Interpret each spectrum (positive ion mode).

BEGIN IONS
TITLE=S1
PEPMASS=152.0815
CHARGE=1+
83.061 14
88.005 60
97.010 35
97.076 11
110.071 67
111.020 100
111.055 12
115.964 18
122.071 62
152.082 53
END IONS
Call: Precursor loses CH2O to 122.071, C2H2O to 110.071. Ion formula probably C7H10N3O+. This spectrum alone may not be enough to confirm it. Retention 4.5 min.

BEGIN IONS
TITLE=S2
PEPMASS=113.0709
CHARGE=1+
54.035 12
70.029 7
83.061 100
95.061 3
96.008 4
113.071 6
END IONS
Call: Precursor loses CH2O to 83.061. C5H9N2O+; most likely C5H8N2O as [M+H]+. No structure assigned. Estimated probability 0.85. Retention 4.3 min.

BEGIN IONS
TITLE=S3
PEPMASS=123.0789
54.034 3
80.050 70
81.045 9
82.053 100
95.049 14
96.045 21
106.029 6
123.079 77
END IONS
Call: Fragments with one fitting formula: 95.049 C6H7O+, 81.045 C4H5N2+, 80.050 C5H6N+. Retention 4.4 min.

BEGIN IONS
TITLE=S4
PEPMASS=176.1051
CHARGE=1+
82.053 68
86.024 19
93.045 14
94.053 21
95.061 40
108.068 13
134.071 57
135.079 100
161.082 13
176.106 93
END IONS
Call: Fragments with one fitting formula: 134.071 C7H8N3+, 86.024 C3H4NO2+. Retention 4.4 min.

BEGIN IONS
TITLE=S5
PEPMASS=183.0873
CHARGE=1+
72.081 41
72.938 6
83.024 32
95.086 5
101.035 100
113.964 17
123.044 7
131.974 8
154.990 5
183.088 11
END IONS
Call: Fragments with one fitting formula: 101.035 C3H5N2O2+, 83.024 C3H3N2O+, 72.081 C4H10N+. Formula candidates: C7H11N4O2+, score 0.79. The first would be C7H10N4O2 as [M+H]+. Retention 4.7 min.

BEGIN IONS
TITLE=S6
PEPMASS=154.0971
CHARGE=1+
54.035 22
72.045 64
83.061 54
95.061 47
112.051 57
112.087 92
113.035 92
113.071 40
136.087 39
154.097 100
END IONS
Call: Precursor loses H2O to 136.087, C2H2O to 112.087, C3H6 to 112.051. Composition C7H12N3O+; not identified further. This scan alone may not settle the call. Estimated probability 0.98. Retention 4.5 min.

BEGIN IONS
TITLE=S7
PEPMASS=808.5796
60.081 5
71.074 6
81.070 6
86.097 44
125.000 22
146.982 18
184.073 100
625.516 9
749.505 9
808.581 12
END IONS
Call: Ion formula probably C44H84NNaO8P+. Likely class: Glycerophospholipids. Estimated probability 0.52. Retention 4.3 min.

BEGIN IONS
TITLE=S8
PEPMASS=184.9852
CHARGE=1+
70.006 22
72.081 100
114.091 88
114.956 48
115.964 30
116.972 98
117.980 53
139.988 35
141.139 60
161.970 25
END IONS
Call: Reads as inorganic or metal-containing ion. This scan alone may not settle the call. Estimated probability 0.78. Retention 4.7 min.

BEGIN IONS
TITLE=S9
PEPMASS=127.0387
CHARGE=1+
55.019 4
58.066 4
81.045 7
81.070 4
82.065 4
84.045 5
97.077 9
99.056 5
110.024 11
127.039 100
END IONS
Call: Composition C6H7O3+; not identified further. Retention 4.3 min.

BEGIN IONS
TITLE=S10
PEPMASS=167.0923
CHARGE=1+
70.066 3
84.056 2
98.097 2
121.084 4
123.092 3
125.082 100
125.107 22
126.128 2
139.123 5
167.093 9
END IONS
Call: Precursor loses C2H2O to 125.082. C7H11N4O+; most likely C7H10N4O as [M+H]+. No structure assigned. Estimated probability 0.70. Retention 4.8 min.
Possible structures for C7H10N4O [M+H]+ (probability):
- CC(=O)Nc1nc(C)nc(C)n1 (in silico), p=7%
- CC(=O)Nc1nnc(C)c(C)n1 (in silico), p=5%
- other, p=88%

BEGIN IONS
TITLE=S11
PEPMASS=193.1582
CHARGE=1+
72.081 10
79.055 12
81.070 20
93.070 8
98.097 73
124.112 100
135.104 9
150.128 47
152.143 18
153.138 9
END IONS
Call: Composition C13H21O+; not identified further. This scan alone may not settle the call. Much of the strong signal is not assigned to this ion. Retention 4.6 min.

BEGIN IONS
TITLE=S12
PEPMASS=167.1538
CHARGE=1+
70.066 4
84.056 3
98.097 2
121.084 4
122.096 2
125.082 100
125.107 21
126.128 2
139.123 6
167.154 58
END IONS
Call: Precursor loses C3H6 to 125.107. Ion formula probably C10H19N2+. Much of the strong signal is not assigned to this ion. Retention 4.7 min.

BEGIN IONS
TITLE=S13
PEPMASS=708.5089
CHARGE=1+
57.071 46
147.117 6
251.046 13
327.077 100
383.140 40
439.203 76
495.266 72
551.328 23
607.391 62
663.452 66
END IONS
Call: Precursor loses C2H7N to 663.452. Fragments with one fitting formula: 147.117 C11H15+, 57.071 C4H9+. Formula candidates: C46H66N3O3+, score 0.08. Retention 4.8 min.

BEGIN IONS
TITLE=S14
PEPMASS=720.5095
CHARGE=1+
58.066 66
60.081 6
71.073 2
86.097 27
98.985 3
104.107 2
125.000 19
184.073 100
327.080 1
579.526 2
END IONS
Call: Fragments with one fitting formula: 86.097 C5H12N+, 60.081 C3H10N+, 58.066 C3H8N+. Retention 4.8 min.

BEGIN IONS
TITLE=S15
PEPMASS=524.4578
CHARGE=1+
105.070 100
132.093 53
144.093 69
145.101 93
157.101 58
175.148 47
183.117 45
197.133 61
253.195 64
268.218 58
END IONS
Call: Fragments with one fitting formula: 157.101 C12H13+, 145.101 C11H13+, 105.070 C8H9+. Formula candidates: C32H63NO2P+, score 0.10. Retention 4.8 min.

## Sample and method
Source: Golden Syrian hamster
Mass spectrometer: Q Exactive Plus
Study design: Golden Syrian hamsters were infected with Leishmania donovani, some also given antibiotics (ABX), alongside naive controls. Liver, gut and spleen extracts were profiled by untargeted LC-MS to find metabolites perturbed by infection in each organ.
Preparation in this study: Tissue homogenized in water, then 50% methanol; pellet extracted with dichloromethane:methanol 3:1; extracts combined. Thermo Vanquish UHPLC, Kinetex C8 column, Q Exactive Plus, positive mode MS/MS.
Health: infected with Leishmania donovani
Treatment: antibiotics
Method: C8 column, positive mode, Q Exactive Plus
Material: liver
Title: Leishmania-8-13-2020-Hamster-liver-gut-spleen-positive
